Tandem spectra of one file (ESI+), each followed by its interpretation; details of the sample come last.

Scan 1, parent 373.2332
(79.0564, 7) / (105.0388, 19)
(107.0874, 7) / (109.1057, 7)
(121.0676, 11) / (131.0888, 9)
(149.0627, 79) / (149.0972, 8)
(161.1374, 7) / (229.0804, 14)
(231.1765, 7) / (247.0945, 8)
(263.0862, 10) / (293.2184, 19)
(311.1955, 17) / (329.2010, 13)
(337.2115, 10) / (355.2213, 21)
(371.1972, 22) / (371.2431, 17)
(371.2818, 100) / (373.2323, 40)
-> Neutral losses: H2O to 355.2213, 2 H2O to 337.2115. Low-mass fragments fit 107.0874 C8H11+. No confident formula. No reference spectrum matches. Retention 374 s.

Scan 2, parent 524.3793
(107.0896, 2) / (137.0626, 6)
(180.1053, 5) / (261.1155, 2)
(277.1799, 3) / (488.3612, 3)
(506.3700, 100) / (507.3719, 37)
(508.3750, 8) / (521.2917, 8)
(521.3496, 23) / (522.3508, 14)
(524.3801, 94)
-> Neutral losses: H2O to 506.3700. Formula candidates: C30H54NO4S+, score 0.65. Top candidate: [M+H]+ of C30H53NO4S. Under C30H54NO4S+: main product ions: 506.3700 C30H52NO3S+, 180.1053 C7H18NO2S+, 137.0626 C5H13O2S+. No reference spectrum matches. Retention 322 s.

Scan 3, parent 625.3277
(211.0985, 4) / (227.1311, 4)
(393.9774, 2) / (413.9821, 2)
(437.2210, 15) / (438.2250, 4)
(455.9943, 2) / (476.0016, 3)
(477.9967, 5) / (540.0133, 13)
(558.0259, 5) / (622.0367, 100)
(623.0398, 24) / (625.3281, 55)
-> Ion formula probably C30H50NaO12+. This ion alone may not settle the call. Some main peaks are unassigned, so the spectrum may be mixed. Retention 348 s.

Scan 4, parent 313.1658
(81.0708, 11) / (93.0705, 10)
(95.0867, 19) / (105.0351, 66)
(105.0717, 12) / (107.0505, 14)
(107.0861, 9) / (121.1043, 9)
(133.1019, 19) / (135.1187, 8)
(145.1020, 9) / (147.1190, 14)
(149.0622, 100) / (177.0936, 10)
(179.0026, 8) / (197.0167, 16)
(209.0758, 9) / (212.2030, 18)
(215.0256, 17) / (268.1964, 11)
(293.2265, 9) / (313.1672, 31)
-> Neutral losses: C6H12O6 to 133.1019. Low-mass fragments fit 135.1187 C10H15+, 95.0867 C7H11+, 81.0708 C6H9+. No confident formula. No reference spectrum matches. Retention 270 s.

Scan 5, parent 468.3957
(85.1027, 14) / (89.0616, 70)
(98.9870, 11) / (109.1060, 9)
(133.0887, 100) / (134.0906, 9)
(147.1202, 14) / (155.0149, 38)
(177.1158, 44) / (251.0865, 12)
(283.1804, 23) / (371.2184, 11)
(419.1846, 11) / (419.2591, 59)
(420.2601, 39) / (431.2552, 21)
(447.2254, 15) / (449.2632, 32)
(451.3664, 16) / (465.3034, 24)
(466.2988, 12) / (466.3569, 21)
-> Ion formula probably C24H54NO7+. The call may need more than this one scan. Retention 424 s.

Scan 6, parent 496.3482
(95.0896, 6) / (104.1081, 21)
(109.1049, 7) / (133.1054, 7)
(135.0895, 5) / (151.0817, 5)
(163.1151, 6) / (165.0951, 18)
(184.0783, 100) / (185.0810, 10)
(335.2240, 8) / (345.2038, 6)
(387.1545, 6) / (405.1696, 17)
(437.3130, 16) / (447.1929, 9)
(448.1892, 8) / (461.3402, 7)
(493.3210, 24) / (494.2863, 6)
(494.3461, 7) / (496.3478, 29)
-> Low-mass fragments fit 104.1081 C5H14NO+. Often a marker: 104.1081 (choline); isomers are possible. Formula candidates: C28H50NO4S+, score 0.12. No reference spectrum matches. Retention 391 s.

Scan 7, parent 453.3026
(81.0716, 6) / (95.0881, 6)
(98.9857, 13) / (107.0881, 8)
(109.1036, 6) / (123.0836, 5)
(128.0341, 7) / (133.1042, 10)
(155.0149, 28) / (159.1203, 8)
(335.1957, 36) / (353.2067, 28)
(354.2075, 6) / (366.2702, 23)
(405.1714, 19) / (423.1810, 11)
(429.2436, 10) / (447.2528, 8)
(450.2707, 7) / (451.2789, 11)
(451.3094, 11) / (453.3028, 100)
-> Low-mass fragments fit 81.0716 C6H9+. No confident formula. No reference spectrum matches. Retention 393 s.

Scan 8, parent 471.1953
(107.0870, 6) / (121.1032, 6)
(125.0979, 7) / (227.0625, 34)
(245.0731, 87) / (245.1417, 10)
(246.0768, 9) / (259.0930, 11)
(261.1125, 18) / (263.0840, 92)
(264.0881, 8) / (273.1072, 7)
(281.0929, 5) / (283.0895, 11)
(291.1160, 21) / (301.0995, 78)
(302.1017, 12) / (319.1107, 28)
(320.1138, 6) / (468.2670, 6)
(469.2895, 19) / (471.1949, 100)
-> Low-mass fragments fit 125.0979 C8H13O+, 121.1032 C9H13+, 107.0870 C8H11+. Formula candidates: C25H31N2O5S+, score 0.23. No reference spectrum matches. Retention 288 s.

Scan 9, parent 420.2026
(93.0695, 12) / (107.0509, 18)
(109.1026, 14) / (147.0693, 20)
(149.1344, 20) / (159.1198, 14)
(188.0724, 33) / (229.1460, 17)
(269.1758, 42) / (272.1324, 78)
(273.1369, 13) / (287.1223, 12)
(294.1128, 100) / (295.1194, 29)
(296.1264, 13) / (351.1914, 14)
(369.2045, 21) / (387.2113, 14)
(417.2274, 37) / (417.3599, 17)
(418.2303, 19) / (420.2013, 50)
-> Low-mass fragments fit 149.1344 C11H17+, 109.1026 C8H13+. No confident formula. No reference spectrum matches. Retention 267 s.

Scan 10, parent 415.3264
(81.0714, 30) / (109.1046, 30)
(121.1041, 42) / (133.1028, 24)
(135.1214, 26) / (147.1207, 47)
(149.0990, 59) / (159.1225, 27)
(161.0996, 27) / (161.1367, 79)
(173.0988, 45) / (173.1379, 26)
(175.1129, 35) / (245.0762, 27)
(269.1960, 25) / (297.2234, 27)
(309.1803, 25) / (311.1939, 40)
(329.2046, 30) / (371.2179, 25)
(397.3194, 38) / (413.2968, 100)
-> Neutral losses: H2O to 397.3194. Low-mass fragments fit 81.0714 C6H9+. No confident formula. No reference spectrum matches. Retention 385 s.

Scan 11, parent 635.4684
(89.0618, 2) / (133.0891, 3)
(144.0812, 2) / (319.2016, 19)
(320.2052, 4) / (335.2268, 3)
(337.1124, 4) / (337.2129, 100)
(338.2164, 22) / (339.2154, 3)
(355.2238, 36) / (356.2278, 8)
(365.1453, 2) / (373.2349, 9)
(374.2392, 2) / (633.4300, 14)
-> Formula candidates: C36H63N2O7+, score 0.11. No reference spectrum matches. Retention 412 s.

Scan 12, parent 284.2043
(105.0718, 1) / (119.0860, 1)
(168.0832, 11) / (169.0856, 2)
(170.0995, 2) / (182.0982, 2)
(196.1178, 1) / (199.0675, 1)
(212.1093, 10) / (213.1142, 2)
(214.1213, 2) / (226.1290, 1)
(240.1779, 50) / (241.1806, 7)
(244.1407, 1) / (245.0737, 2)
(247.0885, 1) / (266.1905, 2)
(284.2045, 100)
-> Formula candidates: C16H30NOS+, score 0.61; C19H26NO+, score 0.39. Top candidate: [M+H]+ of C16H29NOS. Under C16H30NOS+: peaks explained: 240.1779 C14H26NS+, 212.1093 C11H18NOS+, 168.0832 C9H14NS+. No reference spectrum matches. Retention 283 s.

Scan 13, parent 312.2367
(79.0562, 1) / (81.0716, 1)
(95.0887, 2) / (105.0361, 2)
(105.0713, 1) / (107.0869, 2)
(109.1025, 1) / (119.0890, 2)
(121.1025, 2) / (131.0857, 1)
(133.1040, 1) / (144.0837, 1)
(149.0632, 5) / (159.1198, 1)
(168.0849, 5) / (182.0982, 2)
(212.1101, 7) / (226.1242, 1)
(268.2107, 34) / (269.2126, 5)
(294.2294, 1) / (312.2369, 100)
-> Low-mass fragments fit 107.0869 C8H11+. Formula candidates: C18H34NOS+, score 0.22. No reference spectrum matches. Retention 326 s.

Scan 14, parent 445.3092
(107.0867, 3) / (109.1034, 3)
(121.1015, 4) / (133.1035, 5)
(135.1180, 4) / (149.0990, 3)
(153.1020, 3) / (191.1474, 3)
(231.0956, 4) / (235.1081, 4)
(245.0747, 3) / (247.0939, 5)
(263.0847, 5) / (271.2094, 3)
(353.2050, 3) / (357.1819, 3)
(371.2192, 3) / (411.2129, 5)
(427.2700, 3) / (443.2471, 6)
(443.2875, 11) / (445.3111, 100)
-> Low-mass fragments fit 135.1180 C10H15+, 107.0867 C8H11+. No confident formula. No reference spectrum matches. Retention 354 s.

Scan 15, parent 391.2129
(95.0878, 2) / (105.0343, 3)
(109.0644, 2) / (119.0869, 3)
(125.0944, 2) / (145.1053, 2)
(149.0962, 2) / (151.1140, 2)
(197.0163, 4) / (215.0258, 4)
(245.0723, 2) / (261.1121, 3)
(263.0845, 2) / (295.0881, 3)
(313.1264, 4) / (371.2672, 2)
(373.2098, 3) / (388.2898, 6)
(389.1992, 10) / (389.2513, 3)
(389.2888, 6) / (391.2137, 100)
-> Ion formula probably C20H32NaO6+. A better scan would help confirm this. Retention 275 s.

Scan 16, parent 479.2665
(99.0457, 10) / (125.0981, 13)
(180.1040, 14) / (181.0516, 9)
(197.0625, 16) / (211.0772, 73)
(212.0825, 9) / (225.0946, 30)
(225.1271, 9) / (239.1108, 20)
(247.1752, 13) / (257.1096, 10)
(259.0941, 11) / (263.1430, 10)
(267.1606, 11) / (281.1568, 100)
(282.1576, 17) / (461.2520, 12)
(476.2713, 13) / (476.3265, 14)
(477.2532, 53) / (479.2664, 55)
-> Low-mass fragments fit 125.0981 C8H13O+. No confident formula. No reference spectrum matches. Retention 255 s.

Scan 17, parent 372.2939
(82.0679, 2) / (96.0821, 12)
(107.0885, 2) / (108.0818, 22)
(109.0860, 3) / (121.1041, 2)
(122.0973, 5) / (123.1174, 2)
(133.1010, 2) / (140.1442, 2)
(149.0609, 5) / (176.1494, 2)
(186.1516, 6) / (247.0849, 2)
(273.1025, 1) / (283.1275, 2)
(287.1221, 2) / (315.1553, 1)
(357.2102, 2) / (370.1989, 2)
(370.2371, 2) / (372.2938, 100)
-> Low-mass fragments fit 140.1442 C9H18N+, 122.0973 C8H12N+, 108.0818 C7H10N+, 96.0821 C6H10N+. Formula candidates: C24H38NO2+, score 0.16. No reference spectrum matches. Retention 284 s.

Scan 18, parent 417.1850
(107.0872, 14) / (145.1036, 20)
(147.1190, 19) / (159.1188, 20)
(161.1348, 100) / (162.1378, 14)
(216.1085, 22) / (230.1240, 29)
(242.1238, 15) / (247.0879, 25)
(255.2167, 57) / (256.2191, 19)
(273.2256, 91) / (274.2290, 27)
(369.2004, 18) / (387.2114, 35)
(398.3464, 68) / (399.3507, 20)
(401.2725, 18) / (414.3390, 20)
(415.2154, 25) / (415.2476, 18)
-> Low-mass fragments fit 107.0872 C8H11+. No confident formula. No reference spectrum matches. Retention 298 s.

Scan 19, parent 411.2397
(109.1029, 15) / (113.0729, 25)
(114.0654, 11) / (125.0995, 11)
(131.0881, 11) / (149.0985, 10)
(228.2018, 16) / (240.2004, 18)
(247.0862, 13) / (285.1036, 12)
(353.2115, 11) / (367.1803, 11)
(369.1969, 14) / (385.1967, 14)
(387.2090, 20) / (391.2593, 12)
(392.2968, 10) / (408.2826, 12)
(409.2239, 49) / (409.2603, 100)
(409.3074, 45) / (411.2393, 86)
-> Low-mass fragments fit 113.0729 C5H9N2O+, 109.1029 C8H13+. No confident formula. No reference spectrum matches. Retention 300 s.

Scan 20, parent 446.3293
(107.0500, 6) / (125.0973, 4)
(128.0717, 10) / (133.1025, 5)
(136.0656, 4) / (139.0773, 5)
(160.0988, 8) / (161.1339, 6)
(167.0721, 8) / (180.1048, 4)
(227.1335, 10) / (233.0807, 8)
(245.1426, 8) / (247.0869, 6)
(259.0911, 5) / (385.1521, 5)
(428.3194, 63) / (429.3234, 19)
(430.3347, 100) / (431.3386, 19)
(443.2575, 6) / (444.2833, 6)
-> Ion formula C27H44NO4+; adduct and structure open. Retention 255 s.

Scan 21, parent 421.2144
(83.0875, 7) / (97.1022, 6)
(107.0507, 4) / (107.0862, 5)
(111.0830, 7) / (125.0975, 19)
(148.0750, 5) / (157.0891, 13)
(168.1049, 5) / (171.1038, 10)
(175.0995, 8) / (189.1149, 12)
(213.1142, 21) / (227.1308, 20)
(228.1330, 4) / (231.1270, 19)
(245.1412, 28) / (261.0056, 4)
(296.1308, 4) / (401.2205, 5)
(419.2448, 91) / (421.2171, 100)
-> Low-mass fragments fit 97.1022 C7H13+, 83.0875 C6H11+. No confident formula. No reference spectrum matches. Retention 273 s.

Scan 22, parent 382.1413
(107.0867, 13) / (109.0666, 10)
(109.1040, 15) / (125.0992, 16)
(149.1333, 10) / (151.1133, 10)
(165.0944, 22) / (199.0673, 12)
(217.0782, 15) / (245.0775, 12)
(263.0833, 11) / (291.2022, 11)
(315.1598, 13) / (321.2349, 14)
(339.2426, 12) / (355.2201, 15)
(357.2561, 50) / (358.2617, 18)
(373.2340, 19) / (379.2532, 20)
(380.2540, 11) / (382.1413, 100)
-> Low-mass fragments fit 149.1333 C11H17+, 109.0666 C7H9O+, 107.0867 C8H11+. No confident formula. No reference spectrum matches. Retention 365 s.

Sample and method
Organism: Homo sapiens
Instrument: impact
Method: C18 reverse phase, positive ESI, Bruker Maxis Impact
Extract: methanol-water (1:1)
Clinical group: healthy
Material: feces
Title: SEED Grants - - Fecal
Tags: GNPS, SEED Grants, Metabolomics, Fecal
MassIVE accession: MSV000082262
